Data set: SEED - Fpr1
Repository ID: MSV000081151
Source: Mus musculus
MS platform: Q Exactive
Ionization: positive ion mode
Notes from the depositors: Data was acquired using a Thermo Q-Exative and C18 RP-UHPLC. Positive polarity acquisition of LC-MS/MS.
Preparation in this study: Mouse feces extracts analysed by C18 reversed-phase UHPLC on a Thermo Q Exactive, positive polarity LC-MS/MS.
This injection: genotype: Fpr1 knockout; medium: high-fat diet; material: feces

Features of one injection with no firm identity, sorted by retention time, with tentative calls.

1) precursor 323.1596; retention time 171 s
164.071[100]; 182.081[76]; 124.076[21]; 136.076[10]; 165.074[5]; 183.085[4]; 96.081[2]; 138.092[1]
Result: Ion formula probably C16H23N2O5+.
Assigned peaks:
124.076 C7H10NO+ loss of C9H13NO4
136.076 C8H10NO+ loss of C8H13NO4
164.071 C9H10NO2+ loss of C7H13NO3
182.081 C9H12NO3+ loss of C7H11NO2

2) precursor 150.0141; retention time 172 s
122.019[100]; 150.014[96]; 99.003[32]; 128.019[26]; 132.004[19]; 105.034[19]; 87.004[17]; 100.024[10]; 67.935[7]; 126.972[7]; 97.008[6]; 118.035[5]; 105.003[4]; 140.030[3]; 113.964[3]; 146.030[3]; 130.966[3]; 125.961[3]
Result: Precursor loses H2O to 132.004, CO to 122.019.

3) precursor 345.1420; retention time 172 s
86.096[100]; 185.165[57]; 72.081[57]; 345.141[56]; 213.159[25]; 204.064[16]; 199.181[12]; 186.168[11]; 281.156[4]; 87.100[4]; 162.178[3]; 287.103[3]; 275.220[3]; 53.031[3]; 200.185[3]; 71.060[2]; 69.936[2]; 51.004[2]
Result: Ion formula probably C14H17N8O3+. May be an in-source fragment.
Assigned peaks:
72.081 C4H10N+
86.096 C5H12N+
345.141 C14H17N8O3+ (precursor)

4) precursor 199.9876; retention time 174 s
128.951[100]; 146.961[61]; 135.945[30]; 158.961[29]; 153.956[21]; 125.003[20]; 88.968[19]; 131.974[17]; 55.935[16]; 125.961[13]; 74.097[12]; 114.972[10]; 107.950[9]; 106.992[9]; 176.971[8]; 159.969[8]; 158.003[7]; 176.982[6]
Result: Likely inorganic or metal-containing ion.

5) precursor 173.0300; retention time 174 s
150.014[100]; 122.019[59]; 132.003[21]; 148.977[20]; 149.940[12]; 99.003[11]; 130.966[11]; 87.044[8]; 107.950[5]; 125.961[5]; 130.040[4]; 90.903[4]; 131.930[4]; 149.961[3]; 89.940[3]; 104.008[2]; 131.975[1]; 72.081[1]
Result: Likely inorganic or metal-containing ion. This scan alone may not settle the call.

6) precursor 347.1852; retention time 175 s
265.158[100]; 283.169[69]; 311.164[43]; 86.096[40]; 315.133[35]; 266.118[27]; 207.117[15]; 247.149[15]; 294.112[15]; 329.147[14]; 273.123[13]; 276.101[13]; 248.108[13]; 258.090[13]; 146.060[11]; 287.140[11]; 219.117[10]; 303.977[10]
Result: Precursor loses 2 H2O to 311.164, CH2O2 + H2O to 283.169. Fragments with one fitting formula: 86.096 C5H12N+. Often a marker: 86.096 (leucine or isoleucine immonium); isomers are possible.

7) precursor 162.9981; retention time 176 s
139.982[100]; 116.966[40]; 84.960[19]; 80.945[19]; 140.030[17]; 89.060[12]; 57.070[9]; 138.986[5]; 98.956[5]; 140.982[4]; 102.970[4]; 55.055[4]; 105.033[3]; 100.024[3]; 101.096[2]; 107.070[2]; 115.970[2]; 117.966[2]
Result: Likely inorganic or metal-containing ion.

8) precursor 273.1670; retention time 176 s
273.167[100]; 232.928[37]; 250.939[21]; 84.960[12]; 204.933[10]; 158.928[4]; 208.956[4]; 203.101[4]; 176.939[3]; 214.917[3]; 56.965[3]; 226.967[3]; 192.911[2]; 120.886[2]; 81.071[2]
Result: Likely inorganic or metal-containing ion.

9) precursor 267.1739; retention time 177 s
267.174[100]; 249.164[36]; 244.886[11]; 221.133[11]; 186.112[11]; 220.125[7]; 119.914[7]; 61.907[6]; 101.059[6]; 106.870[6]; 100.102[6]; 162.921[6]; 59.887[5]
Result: Ion formula probably C19H23O+.

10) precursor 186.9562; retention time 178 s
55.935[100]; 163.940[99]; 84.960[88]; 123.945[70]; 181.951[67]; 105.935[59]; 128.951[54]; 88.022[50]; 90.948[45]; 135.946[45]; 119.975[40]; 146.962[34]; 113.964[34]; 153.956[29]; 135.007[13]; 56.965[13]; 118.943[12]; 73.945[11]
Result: Likely inorganic or metal-containing ion.

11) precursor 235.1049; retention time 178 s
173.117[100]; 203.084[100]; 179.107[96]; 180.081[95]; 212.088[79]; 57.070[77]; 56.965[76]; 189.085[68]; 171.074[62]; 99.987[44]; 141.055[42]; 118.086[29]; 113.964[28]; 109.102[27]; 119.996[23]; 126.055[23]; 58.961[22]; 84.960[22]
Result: Fragments with one fitting formula: 141.055 C7H9O3+, 126.055 C6H8NO2+, 118.086 C5H12NO2+, 109.102 C8H13+, 57.070 C4H9+.

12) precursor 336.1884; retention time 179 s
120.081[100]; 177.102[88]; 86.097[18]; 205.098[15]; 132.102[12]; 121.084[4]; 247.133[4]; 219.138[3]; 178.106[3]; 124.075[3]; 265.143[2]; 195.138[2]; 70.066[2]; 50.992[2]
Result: Fragments with one fitting formula: 132.102 C6H14NO2+, 120.081 C8H10N+, 86.097 C5H12N+. Often a marker: 120.081 (phenylalanine immonium), 86.097 (leucine or isoleucine immonium); isomers are possible.

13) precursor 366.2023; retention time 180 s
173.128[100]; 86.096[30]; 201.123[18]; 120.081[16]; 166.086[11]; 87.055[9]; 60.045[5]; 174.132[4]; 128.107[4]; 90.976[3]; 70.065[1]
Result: [M+H]+ of C18H27N3O5; a weak lead is Ser-Leu-Phe, CC(C)CC(NC(=O)C(N)CO)C(=O)NC(Cc1ccccc1)C(=O)O or something close to it. Class: Polypeptides.
Possible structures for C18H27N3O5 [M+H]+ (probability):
Ser-Leu-Phe, CC(C)CC(NC(=O)C(N)CO)C(=O)NC(Cc1ccccc1)C(=O)O (26%)
Ser-Ile-Phe, CCC(C)C(NC(=O)C(N)CO)C(=O)NC(Cc1ccccc1)C(=O)O (7%)
other (67%)
Assigned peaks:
60.045 C2H6NO+
86.096 C5H12N+
87.055 C3H7N2O+
120.081 C8H10N+
166.086 C9H12NO2+
173.128 C8H17N2O2+ loss of C10H11NO3
201.123 C9H17N2O3+ loss of C9H11NO2

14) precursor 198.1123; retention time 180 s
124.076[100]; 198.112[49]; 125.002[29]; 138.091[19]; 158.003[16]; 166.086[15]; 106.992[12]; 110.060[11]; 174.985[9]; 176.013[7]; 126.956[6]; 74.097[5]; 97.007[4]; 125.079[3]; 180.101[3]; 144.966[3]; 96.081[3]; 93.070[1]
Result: Ion formula probably C10H16NO3+.
Assigned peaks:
74.097 C4H12N+ loss of C6H4O3
110.060 C6H8NO+ loss of C4H8O2
124.076 C7H10NO+ loss of C3H6O2
138.091 C8H12NO+ loss of C2H4O2
166.086 C9H12NO2+ loss of CH4O
198.112 C10H16NO3+ (precursor)

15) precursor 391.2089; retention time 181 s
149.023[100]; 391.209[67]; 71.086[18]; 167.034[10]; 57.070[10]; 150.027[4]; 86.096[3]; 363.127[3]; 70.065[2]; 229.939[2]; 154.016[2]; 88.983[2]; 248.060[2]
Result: Ion C20H32NaO6+, likely [M+Na]+ of C20H32O6; structure open. Another ion of the same compound would help confirm this.
Assigned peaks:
57.070 C4H9+
71.086 C5H11+
149.023 C8H5O3+
167.034 C8H7O4+
391.209 C20H32NaO6+ (precursor)

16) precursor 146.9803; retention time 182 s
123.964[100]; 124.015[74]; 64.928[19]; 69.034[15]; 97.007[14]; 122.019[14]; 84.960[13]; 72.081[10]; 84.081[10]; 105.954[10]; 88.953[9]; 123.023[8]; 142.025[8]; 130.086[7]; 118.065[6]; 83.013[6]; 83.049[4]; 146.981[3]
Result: No annotation.

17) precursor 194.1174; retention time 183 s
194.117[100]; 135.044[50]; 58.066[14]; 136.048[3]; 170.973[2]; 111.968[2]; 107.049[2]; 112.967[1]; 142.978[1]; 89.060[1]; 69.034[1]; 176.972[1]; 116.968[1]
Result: [M]+ of C11H16NO2; best candidate, uncertain: (4-carboxyphenyl)methyl-trimethylazanium, C[N+](C)(C)Cc1ccc(C(=O)O)cc1.
Possible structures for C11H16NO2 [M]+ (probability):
(4-carboxyphenyl)methyl-trimethylazanium, C[N+](C)(C)Cc1ccc(C(=O)O)cc1 (58%)
(3-carboxyphenyl)methyl-trimethylazanium, C[N+](C)(C)Cc1cccc(C(=O)O)c1 (6%)
other (36%)
Assigned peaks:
58.066 C3H8N+ loss of C8H8O2
107.049 C7H7O+ loss of C4H9NO
135.044 C8H7O2+ loss of C3H9N
194.117 C11H16NO2+ (precursor)

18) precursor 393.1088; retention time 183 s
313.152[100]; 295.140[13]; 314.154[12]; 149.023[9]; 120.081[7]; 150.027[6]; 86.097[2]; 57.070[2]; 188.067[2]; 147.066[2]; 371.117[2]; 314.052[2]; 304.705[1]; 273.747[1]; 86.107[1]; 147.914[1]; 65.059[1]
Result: Precursor loses SO3 to 313.152. Fragments with one fitting formula: 120.081 C8H10N+.

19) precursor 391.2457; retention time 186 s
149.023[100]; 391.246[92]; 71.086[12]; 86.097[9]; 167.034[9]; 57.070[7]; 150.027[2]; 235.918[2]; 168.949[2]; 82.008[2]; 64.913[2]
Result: Ion formula probably C21H36NaO5+. The call may need more than this one scan.
Possible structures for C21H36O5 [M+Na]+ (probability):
1,2r-diacetoxy-4r-hydroxy-n-heptadeca-16-yne, C#CCCCCCCCCCCCC(O)CC(COC(C)=O)OC(C)=O (5%)
[(2R,4R)-2-acetyloxy-1-hydroxyheptadec-16-yn-4-yl] acetate, C#CCCCCCCCCCCCC(CC(CO)OC(C)=O)OC(C)=O (5%)
other (90%)
Assigned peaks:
57.070 C4H9+
71.086 C5H11+
149.023 C8H5O3+
167.034 C8H7O4+
391.246 C21H36NaO5+ (precursor)

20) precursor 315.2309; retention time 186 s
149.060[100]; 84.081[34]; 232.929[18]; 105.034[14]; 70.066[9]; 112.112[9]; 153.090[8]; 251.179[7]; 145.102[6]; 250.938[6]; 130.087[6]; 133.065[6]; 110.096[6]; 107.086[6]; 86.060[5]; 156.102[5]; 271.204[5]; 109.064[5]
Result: Fragments with one fitting formula: 145.102 C11H13+, 112.112 C7H14N+, 110.096 C7H12N+, 107.086 C8H11+, 86.060 C4H8NO+, 84.081 C5H10N+, 70.066 C4H8N+. Often a marker: 84.081 (lysine or pipecolate immonium); isomers are possible.

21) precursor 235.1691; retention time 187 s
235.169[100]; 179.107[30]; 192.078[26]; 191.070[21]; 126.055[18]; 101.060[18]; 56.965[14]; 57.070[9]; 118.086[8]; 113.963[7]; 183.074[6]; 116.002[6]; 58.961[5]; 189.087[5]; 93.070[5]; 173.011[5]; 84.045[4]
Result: Ion C15H23O2+, likely [M+H]+ of C15H22O2; structure open.

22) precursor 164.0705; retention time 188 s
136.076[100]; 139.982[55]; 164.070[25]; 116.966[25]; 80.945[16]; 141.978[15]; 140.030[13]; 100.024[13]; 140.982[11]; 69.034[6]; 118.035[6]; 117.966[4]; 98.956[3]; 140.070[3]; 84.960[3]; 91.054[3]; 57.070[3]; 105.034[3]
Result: The ion is C9H10NO2+. Another ion of the same compound would help confirm this. Much of the strong signal is not assigned to this ion.

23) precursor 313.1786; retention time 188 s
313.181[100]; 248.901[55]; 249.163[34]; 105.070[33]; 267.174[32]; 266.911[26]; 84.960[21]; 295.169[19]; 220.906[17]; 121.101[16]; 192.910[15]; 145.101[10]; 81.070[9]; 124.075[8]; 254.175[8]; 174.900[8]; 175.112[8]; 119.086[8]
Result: Ion formula probably C20H25O3+.
Assigned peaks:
81.070 C6H9+
105.070 C8H9+
119.086 C9H11+ loss of C11H14O3
121.101 C9H13+ loss of C11H12O3
145.101 C11H13+ loss of C9H12O3
175.112 C12H15O+ loss of C8H10O2
249.163 C19H21+ loss of CH2O2 + H2O
267.174 C19H23O+ loss of CH2O2
295.169 C20H23O2+ loss of H2O
313.181 C20H25O3+ (precursor)

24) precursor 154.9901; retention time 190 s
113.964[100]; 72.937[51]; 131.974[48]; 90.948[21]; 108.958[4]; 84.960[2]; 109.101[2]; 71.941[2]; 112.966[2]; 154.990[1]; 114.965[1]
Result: Likely inorganic or metal-containing ion.

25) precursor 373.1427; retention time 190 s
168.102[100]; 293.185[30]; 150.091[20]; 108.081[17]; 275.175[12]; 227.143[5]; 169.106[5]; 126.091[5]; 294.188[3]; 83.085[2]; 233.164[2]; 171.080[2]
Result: Precursor loses SO3 to 293.185. Candidate ion formulas, none certain: C16H25N2O6S+ 0.66. Top candidate: [M+H]+ of C16H24N2O6S. If C16H25N2O6S+: assigned ions: 293.185 C16H25N2O3+, 275.175 C16H23N2O2+, 168.102 C9H14NO2+, 150.091 C9H12NO+, 126.091 C7H12NO+, 108.081 C7H10N+.
